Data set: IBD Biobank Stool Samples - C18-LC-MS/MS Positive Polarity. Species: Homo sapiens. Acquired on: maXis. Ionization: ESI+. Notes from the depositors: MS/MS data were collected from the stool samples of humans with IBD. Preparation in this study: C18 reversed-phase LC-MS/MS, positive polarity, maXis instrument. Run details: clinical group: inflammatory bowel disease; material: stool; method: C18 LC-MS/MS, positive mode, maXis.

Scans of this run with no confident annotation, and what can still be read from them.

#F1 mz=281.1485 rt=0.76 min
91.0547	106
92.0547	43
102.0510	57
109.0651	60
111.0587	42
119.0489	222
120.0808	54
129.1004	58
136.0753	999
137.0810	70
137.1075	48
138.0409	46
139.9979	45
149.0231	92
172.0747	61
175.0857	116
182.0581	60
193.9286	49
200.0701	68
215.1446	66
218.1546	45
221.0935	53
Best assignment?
Tentatively Tyrosyl-Valine, CC(C)C(NC(=O)C(N)Cc1ccc(O)cc1)C(=O)O or a related isomer (C14H20N2O4, [M+H]+). Class: Carboxylic acids and derivatives.
Peak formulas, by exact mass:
- 200.0701 C12H10NO2+
- 175.0857 C10H11N2O+
- 172.0747 C11H10NO+
- 149.0231 C8H5O3+
- 137.1075 C8H13N2+
- 136.0753 C8H10NO+
- 120.0808 C8H10N+
- 119.0489 C8H7O+
- 109.0651 C7H9O+
- 91.0547 C7H7+

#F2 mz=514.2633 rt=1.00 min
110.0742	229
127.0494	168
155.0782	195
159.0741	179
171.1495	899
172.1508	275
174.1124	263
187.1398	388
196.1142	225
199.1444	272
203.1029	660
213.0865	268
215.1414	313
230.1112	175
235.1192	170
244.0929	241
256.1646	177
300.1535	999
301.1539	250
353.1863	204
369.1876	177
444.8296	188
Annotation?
Small ions: 174.1124 C8H16NO3+, 171.1495 C9H19N2O+, 127.0494 C5H7N2O2+.

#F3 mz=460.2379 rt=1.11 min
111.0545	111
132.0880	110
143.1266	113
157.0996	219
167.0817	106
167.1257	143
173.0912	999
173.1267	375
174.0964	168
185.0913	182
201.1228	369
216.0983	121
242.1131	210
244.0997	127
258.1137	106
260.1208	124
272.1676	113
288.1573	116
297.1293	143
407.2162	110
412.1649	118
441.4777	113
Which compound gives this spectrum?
Small ions: 173.0912 C7H13N2O3+, 111.0545 C5H7N2O+.

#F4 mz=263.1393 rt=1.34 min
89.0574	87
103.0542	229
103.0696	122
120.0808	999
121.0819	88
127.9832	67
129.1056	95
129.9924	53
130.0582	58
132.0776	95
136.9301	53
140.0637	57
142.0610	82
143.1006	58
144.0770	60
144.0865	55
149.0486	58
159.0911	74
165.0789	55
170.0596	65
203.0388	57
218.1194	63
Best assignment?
C14H19N2O3+; most likely C14H18N2O3 as [M+H]+. No structure assigned. Class: Carboxylic acids and derivatives.
Peak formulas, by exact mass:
- 170.0596 C11H8NO+
- 159.0911 C10H11N2+
- 120.0808 C8H10N+
- 103.0542 C8H7+

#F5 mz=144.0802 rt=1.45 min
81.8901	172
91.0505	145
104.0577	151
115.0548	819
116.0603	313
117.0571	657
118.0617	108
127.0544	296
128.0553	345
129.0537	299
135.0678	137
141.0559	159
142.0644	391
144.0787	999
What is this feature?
Mass differences fit NH3 to 127.0544. Small ions: 142.0644 C10H8N+, 127.0544 C10H7+.

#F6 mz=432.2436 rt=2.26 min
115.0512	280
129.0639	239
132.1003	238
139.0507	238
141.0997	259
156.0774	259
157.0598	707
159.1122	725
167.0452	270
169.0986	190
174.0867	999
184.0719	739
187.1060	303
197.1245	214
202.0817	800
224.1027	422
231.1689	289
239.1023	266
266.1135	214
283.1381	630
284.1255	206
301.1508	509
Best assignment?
Small ions: 157.0598 C6H9N2O3+.

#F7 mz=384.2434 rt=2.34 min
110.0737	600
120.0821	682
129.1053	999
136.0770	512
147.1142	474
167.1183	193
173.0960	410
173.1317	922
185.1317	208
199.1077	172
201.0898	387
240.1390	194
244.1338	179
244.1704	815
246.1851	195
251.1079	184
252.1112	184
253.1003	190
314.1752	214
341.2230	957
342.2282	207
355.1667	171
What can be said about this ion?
Tentative composition C23H31FN3O+.

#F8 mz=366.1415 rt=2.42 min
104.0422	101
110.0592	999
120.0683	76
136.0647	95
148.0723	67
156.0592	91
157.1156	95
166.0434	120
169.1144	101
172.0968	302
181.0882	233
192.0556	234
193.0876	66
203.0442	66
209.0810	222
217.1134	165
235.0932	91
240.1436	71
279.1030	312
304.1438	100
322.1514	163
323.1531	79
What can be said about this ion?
Mass differences fit CO2 to 322.1514. Small ions: 172.0968 C8H14NO3+.

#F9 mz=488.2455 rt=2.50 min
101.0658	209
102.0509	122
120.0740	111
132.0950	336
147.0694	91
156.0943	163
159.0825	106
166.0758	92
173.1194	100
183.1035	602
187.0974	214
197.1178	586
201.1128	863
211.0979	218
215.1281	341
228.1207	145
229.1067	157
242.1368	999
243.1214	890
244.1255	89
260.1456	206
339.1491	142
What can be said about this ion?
Unassigned.

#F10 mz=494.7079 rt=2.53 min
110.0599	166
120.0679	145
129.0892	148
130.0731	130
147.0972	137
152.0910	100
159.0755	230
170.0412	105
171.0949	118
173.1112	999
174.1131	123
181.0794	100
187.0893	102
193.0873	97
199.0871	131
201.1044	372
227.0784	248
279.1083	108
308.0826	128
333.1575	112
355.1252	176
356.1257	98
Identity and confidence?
Small ions: 159.0755 C6H11N2O3+, 110.0599 C6H8NO+.

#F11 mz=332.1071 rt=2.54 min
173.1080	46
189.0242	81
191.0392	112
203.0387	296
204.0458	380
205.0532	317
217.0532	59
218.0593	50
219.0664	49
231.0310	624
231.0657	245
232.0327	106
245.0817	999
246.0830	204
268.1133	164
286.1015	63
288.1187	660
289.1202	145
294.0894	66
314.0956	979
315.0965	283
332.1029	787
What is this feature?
Mass differences fit H2O to 314.0956. Candidate ion formulas, none certain: C21H15FNO2+ 0.19.

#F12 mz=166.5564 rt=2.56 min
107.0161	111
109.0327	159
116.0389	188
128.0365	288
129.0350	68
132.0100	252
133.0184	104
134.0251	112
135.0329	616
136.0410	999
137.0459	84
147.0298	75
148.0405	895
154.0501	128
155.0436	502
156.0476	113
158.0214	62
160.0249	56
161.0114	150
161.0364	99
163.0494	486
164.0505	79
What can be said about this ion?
Unknown.

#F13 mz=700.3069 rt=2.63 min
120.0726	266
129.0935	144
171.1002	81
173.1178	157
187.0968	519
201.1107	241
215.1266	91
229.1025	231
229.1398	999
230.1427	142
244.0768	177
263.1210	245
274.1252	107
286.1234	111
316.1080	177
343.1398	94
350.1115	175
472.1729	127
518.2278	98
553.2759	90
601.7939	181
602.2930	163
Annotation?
Unassigned.

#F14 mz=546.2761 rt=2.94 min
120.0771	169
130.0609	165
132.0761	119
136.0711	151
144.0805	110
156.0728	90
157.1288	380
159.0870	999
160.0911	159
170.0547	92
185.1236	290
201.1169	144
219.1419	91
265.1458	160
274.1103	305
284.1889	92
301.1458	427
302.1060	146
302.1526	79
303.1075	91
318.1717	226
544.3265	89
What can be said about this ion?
Small ions: 170.0547 C6H8N3O3+, 144.0805 C10H10N+.

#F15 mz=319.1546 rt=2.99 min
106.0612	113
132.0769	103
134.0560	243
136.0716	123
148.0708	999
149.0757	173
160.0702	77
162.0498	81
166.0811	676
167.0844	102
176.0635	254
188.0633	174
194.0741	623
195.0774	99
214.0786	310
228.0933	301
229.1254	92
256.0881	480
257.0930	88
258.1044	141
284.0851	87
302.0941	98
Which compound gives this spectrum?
Tentative composition C18H23O5+. This spectrum alone may not be enough to confirm it. Some main peaks are unassigned, so the spectrum may be mixed.
